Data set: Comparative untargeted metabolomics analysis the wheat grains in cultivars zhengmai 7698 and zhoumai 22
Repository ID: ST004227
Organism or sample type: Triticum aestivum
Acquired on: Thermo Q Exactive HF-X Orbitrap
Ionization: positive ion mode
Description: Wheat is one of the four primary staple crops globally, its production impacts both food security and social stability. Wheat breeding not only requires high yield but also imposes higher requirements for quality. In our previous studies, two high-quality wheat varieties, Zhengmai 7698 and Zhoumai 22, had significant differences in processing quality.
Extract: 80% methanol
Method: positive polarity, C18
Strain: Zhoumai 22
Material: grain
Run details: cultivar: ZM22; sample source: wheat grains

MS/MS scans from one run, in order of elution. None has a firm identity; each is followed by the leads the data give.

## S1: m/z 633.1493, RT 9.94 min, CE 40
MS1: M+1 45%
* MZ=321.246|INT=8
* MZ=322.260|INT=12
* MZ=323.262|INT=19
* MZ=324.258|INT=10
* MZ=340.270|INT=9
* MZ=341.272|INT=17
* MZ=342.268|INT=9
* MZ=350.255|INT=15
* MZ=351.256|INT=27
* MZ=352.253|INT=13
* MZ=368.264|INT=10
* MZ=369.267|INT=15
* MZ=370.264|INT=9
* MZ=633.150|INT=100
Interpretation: Unknown.

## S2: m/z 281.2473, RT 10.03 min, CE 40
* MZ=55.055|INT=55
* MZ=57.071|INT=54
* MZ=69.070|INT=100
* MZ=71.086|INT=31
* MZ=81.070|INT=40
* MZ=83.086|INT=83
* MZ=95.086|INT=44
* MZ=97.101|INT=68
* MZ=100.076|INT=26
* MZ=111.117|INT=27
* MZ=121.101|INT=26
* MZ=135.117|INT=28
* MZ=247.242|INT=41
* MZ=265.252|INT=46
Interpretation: Low-mass fragments fit 135.117 C10H15+, 121.101 C9H13+, 111.117 C8H15+, 97.101 C7H13+, 95.086 C7H11+, 83.086 C6H11+, 81.070 C6H9+, 71.086 C5H11+, 69.070 C5H9+, 57.071 C4H9+, 55.055 C4H7+. The spectrum may be mixed.

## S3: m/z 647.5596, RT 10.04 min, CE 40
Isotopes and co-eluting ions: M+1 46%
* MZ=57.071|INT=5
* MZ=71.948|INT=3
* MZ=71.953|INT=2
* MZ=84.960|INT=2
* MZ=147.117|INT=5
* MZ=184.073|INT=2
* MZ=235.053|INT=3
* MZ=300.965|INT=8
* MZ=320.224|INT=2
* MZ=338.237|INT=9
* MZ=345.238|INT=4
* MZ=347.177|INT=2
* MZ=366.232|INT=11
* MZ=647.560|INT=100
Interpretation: Low-mass fragments fit 147.117 C11H15+, 57.071 C4H9+.

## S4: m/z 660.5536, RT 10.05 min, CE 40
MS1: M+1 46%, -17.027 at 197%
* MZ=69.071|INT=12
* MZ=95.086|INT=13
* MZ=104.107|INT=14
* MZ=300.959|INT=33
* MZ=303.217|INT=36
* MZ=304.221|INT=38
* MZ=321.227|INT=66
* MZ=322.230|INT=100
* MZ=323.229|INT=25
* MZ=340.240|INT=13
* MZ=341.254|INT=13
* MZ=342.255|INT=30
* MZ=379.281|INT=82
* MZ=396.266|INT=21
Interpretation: Low-mass fragments fit 104.107 C5H14NO+, 95.086 C7H11+, 69.071 C5H9+.

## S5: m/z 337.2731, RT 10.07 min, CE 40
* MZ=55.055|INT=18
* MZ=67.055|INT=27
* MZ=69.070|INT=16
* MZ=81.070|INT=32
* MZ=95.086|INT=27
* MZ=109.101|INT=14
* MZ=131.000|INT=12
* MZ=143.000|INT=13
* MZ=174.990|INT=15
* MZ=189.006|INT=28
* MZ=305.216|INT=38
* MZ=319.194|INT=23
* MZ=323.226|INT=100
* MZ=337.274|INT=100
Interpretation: Tentative composition C21H37O3+. This scan alone may not settle the call. The spectrum may be mixed.

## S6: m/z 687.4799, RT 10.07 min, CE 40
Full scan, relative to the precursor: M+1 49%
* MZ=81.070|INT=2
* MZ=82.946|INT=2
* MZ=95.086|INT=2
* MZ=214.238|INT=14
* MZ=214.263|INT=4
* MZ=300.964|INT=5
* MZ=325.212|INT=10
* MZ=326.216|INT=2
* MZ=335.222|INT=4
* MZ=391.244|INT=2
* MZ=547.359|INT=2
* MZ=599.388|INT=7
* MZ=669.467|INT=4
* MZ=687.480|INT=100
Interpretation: Low-mass fragments fit 95.086 C7H11+, 81.070 C6H9+.

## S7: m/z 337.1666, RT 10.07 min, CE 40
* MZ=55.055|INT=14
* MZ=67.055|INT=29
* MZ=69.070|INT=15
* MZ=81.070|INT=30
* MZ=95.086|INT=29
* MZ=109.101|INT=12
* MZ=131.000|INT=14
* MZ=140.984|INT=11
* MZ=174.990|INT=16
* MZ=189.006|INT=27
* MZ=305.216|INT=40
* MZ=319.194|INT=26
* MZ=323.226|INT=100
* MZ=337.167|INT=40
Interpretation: Low-mass fragments fit 109.101 C8H13+, 95.086 C7H11+, 81.070 C6H9+, 69.070 C5H9+, 67.055 C5H7+, 55.055 C4H7+. The spectrum may be mixed.

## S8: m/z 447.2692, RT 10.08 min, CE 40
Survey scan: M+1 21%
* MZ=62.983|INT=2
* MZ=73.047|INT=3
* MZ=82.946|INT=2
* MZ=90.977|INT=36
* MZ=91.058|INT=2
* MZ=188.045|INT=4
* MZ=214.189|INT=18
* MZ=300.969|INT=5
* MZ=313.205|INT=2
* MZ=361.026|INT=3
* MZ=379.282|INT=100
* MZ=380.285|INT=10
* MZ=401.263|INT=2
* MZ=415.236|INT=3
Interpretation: Tentative composition C28H38NaO3+. The selected precursor is its M+2 isotope peak.
